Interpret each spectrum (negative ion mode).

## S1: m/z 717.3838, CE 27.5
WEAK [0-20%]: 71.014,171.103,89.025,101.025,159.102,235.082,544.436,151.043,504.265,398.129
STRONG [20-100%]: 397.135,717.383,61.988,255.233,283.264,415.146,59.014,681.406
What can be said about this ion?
Neutral losses: HCl to 681.406. By mass alone: 171.103 C9H15O3-, 101.025 C4H5O3-, 89.025 C3H5O3-, 71.014 C3H3O2-, 59.014 C2H3O2-. Commonly read as 89.025 (lactate), though other structures fit. No confident formula. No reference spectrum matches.

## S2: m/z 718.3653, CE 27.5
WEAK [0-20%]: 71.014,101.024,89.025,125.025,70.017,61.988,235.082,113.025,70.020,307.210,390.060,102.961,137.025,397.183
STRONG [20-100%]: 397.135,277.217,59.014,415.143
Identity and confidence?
By mass alone: 125.025 C6H5O3-, 113.025 C5H5O3-, 101.024 C4H5O3-, 89.025 C3H5O3-, 71.014 C3H3O2-, 59.014 C2H3O2-. Commonly read as 89.025 (lactate), though other structures fit. No confident formula. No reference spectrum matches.

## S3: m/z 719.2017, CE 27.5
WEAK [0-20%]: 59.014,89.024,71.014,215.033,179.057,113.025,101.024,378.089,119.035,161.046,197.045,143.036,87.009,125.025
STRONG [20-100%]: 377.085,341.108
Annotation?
By mass alone: 89.024 C3H5O3-, 71.014 C3H3O2-, 59.014 C2H3O2-. No confident formula. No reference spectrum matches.

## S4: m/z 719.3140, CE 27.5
WEAK [0-20%]: 61.988,139.113 [C9H15O-],687.322,183.103 [C10H15O3-],197.118 [C11H17O3-],169.123 [C10H17O2-],181.123 [C11H17O2-],71.014 [C3H3O2-],85.030 [C4H5O2-],113.024 [C5H5O3-],99.009 [C4H3O3-],75.009 [C2H3O3-],225.114 [C12H17O4-],243.124 [C12H19O5-],72.993 [C2HO3-]
STRONG [20-100%]: 719.313 [C33H51O17- (precursor)],59.014 [C2H3O2-],209.118 [C12H17O3-]
What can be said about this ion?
Ion formula probably C33H51O17-. (p = 0.59).

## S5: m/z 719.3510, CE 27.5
WEAK [0-20%]: 688.327,59.014 [C2H3O2-],179.108 [C11H15O2-],71.014 [C3H3O2-],83.050 [C5H7O-],101.025 [C4H5O3-],161.097 [C11H13O-],69.035 [C4H5O-],253.092 [C9H17O8-],163.113 [C11H15O-],227.128,241.108 [C12H17O5-],89.024
STRONG [20-100%]: 687.323 [C33H51O15- (CH4O lost)],197.118 [C11H17O3-],209.118 [C12H17O3-],61.988,719.351 [C34H55O16- (precursor)]
What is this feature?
Ion formula probably C34H55O16-. (p = 0.59).

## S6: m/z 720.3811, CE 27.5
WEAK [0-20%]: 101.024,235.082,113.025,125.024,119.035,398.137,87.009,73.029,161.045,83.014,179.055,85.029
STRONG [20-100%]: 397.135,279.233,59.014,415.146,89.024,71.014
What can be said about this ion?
By mass alone: 125.024 C6H5O3-, 119.035 C4H7O4-, 113.025 C5H5O3-, 101.024 C4H5O3-, 89.024 C3H5O3-, 87.009 C3H3O3-, 71.014 C3H3O2-, 59.014 C2H3O2-. Commonly read as 89.024 (lactate), though other structures fit. No confident formula. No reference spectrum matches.

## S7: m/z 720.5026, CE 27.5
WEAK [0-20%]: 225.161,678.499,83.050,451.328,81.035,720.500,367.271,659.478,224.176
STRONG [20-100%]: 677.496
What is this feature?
Neutral losses: HNCO to 677.496. By mass alone: 83.050 C5H7O-. No confident formula. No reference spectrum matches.

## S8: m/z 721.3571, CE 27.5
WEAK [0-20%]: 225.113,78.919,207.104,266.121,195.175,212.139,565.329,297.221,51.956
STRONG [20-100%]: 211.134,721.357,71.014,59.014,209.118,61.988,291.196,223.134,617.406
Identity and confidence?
By mass alone: 71.014 C3H3O2-, 59.014 C2H3O2-. No confident formula. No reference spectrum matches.

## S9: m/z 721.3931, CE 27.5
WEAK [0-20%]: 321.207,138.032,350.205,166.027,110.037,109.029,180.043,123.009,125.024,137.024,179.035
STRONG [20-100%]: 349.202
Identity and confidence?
Formula candidates: C35H62O13P- 0.61. If right, neutral C35H63O13P, [M-H]-. Under C35H62O13P-: fragment formulas: 349.202 C20H29O5-, 321.207 C19H29O4-. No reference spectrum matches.

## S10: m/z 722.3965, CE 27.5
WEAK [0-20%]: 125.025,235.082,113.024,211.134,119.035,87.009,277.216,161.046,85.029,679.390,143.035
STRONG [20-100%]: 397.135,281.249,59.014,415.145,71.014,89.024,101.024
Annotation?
By mass alone: 161.046 C6H9O5-, 125.025 C6H5O3-, 119.035 C4H7O4-, 113.024 C5H5O3-, 101.024 C4H5O3-, 89.024 C3H5O3-, 87.009 C3H3O3-, 71.014 C3H3O2-, 59.014 C2H3O2-. Commonly read as 89.024 (lactate), though other structures fit. No confident formula. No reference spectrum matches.

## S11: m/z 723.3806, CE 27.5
WEAK [0-20%]: 227.129 [C12H19O4-],253.093 [C9H17O8-],445.208 [C21H33O10-],83.050,59.014,210.121,163.113,235.083,171.102,71.014,165.128,101.025,437.204,81.034,89.024,125.024
STRONG [20-100%]: 209.118 [C12H17O3-],201.113 [C10H17O4-]
Which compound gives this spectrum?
Ion formula probably C34H59O16-. (p = 0.75).

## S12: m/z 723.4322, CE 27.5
WEAK [0-20%]: 209.118 [C12H17O3-],227.129 [C12H19O4-],59.014 [C2H3O2-],253.093 [C9H17O8-],165.128 [C11H17O-],71.014 [C3H3O2-],463.218 [C21H35O11-],101.025 [C4H5O3-],184.143,235.082,89.025,225.113,113.025,73.029,445.206
STRONG [20-100%]: 183.139 [C11H19O2-],723.432 [C39H63O12- (precursor)],277.217 [C18H29O2-]
Best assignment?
Ion formula probably C39H63O12-. (p = 0.50).

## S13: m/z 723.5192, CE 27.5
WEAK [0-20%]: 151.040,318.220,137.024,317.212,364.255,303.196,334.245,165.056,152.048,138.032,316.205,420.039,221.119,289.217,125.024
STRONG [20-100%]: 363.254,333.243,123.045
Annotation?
By mass alone: 137.024 C7H5O3-, 123.045 C7H7O2-. No confident formula. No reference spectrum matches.

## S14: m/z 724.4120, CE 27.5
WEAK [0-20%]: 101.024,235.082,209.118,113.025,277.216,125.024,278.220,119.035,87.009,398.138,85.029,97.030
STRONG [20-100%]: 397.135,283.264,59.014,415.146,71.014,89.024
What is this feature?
By mass alone: 125.024 C6H5O3-, 119.035 C4H7O4-, 113.025 C5H5O3-, 101.024 C4H5O3-, 89.024 C3H5O3-, 87.009 C3H3O3-, 71.014 C3H3O2-, 59.014 C2H3O2-. Commonly read as 89.024 (lactate), though other structures fit. No confident formula. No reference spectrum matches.

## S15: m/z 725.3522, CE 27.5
WEAK [0-20%]: 59.014 [C2H3O2-],657.350 [C33H53O13- (CH5ClO lost)],96.960,85.004,225.114 [C12H17O4-],83.050 [C5H7O-],208.926,167.121,381.885,424.468
STRONG [20-100%]: 211.134 [C12H19O3-],209.118 [C12H17O3-],725.352 [C34H58ClO14- (precursor)],82.954 [ClO3-],447.223 [C21H35O10-],227.129 [C12H19O4-],639.335,61.988
Best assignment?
Ion formula probably C34H58ClO14-. (p = 0.51).

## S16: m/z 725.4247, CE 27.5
WEAK [0-20%]: 412.180,60.065,188.866,56.027
STRONG [20-100%]: 397.134 [C28H17N2O-],281.248 [C18H33O2-],59.014 [C2H3O2-],357.038,402.250,101.025 [C4H5O3-],61.988,415.145
Best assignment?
Ion formula probably C38H57N6O8-. (p = 0.53).

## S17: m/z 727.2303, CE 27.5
WEAK [0-20%]: 385.113 [C17H21O10-],138.032,240.063,564.167,402.116,124.016,149.061 [C9H9O2-],161.060 [C10H9O2-],403.123 [C17H23O11-],151.076,195.066,137.025
STRONG [20-100%]: 239.056 [C11H11O6-],179.071 [C10H11O3-],223.061 [C11H11O5-],565.177 [C23H33O16-],177.055 [C10H9O3-],727.231 [C29H43O21- (precursor)]
Which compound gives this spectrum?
Ion formula probably C29H43O21-. (p = 0.60).

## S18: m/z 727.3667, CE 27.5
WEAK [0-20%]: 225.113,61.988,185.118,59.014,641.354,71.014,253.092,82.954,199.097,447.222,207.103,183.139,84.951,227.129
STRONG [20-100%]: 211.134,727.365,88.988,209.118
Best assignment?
By mass alone: 71.014 C3H3O2-, 59.014 C2H3O2-. No confident formula. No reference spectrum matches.

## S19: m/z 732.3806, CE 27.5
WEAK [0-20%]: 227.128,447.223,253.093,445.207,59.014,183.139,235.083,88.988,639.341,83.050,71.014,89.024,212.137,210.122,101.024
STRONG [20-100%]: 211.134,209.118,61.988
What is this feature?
Formula candidates: C35H58NO15- 0.86. Under C35H58NO15-: fragments: 639.341 C33H51O12-, 447.223 C21H35O10-, 445.207 C21H33O10-, 253.093 C9H17O8-, 235.083 C9H15O7-, 227.128 C12H19O4-, 211.134 C12H19O3-, 209.118 C12H17O3-, 183.139 C11H19O2-, 88.988 C2HO4-, 59.014 C2H3O2-. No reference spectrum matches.

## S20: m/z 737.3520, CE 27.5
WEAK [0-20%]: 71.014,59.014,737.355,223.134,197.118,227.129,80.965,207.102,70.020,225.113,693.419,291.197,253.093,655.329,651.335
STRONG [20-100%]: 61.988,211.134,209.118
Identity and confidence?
By mass alone: 71.014 C3H3O2-, 59.014 C2H3O2-. No confident formula. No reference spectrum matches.

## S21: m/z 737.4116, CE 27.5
WEAK [0-20%]: 59.014 [C2H3O2-],179.108 [C11H15O2-],71.014 [C3H3O2-],69.034 [C4H5O-],101.024 [C4H5O3-],70.014,241.108,253.092,161.097,89.024,223.097,278.220,125.097,71.050,61.988
STRONG [20-100%]: 737.411 [C39H61O13- (precursor)],197.118 [C11H17O3-],277.217 [C18H29O2-]
Which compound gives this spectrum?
Ion C39H61O13-, likely [M-H]- of C39H62O13; structure open. (p = 0.77).

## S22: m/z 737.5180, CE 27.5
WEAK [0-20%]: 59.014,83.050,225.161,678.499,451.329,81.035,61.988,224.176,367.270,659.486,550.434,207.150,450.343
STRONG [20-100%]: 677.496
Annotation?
Neutral losses: C2H4O2 to 677.496. By mass alone: 83.050 C5H7O-, 59.014 C2H3O2-. No confident formula. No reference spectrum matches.

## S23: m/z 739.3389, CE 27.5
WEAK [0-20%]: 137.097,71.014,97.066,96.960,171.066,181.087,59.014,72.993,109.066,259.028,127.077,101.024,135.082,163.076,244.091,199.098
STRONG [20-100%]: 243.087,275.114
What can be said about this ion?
By mass alone: 171.066 C8H11O4-, 137.097 C9H13O-, 97.066 C6H9O-, 71.014 C3H3O2-. Formula candidates: C46H47N2O7- 0.21; C37H55O13S- 0.10. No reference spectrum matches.

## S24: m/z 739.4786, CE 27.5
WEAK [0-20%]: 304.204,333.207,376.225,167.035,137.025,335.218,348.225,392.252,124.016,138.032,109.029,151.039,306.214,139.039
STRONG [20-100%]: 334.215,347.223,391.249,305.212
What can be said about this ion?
Formula candidates: C36H71N2O11S- 0.13. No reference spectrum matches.

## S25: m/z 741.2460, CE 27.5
WEAK [0-20%]: 741.245 [C30H45O21- (precursor)],399.130 [C18H23O10-],578.184,254.076,164.048,163.076 [C10H11O2-],416.130,152.048,175.076,580.197,139.040,165.092,138.032
STRONG [20-100%]: 253.072 [C12H13O6-],237.077 [C12H13O5-],193.087 [C11H13O3-],579.193 [C24H35O16-],191.071 [C11H11O3-]
Best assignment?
Ion formula probably C30H45O21-. (p = 0.58).

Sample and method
Source given for the study: Ardisia japonica
Instrument: Q Exactive
Study: Reference metabolome of Ardisia japonica, several tissues, redundant spectra removed
